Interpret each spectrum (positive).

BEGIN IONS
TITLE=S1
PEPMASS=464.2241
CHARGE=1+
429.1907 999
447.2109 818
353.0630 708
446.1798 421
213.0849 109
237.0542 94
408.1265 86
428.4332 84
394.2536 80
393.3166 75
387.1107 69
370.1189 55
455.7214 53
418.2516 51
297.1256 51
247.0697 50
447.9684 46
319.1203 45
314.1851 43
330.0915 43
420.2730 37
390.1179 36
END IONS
Best ion formula, uncertain: C24H34NO8+. Another ion of the same compound would help confirm this. Much of the strong signal is not assigned to this ion. Observed at 10.3 min.

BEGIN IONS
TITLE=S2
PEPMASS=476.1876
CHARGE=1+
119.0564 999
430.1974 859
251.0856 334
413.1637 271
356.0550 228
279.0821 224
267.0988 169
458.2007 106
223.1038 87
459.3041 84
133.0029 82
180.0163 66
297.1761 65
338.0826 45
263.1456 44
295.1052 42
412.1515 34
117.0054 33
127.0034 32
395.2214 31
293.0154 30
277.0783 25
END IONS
Best ion formula, uncertain: C24H30NO9+. A better scan would help confirm this. Observed at 10.4 min.

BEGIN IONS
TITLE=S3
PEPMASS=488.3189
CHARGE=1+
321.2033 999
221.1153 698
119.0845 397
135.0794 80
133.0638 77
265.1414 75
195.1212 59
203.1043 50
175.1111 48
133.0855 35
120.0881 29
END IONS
Small ions: 135.0794 C9H11O+, 119.0845 C9H11+. Observed at 10.5 min.

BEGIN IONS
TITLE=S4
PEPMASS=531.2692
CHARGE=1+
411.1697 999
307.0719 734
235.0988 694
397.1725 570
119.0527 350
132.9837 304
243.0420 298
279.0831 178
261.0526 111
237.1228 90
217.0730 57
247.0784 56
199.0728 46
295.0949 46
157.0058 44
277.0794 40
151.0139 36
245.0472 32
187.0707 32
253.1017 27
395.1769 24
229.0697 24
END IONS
Best ion formula, uncertain: C33H39O6+. Another ion of the same compound would help confirm this. Much of the strong signal is not assigned to this ion. Observed at 10.6 min.

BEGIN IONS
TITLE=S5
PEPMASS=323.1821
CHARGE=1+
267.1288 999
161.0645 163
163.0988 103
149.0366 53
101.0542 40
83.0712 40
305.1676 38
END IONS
Best ion formula, uncertain: C18H27O5+. A better scan would help confirm this. Much of the strong signal is not assigned to this ion. Observed at 10.7 min.

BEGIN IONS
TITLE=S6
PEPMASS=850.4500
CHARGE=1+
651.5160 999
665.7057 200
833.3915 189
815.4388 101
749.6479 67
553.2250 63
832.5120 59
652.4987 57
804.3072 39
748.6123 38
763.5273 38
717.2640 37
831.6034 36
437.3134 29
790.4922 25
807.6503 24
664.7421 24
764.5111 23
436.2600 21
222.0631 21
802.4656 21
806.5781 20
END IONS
Best ion formula, uncertain: C42H69NNaO15+. A better scan would help confirm this. Much of the strong signal is not assigned to this ion. Observed at 10.9 min.

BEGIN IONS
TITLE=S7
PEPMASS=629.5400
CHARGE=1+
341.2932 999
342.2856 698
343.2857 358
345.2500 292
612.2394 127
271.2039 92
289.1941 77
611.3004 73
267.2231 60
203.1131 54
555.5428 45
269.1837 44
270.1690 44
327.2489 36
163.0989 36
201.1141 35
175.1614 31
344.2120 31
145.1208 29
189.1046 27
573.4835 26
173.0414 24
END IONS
Candidate ion formulas, none certain: C36H73N2O6+ (76% of fragment height). Observed at 10.9 min.

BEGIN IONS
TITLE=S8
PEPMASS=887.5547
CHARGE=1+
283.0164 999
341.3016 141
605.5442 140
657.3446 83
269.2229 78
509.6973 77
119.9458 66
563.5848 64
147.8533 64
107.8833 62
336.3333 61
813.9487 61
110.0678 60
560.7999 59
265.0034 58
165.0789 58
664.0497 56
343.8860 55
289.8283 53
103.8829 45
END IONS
Probably PI 36:1, C45H85O13P, as [M+Na]+. (p = 0.85). Observed at 11.0 min.
Annotated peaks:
- 283.0164 = C6H13NaO9P+
- 341.3016 = C21H41O3+

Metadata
Organism or sample type: Homo sapiens
Instrument: LTQ Orbitrap Velos
Preparation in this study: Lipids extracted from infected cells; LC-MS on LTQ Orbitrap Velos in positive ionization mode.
Strain: 2B4
Treatment: mock infection
Material: cells
Dose: MOI 5
Method: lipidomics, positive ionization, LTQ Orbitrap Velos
Time: 24 h post-infection
Title: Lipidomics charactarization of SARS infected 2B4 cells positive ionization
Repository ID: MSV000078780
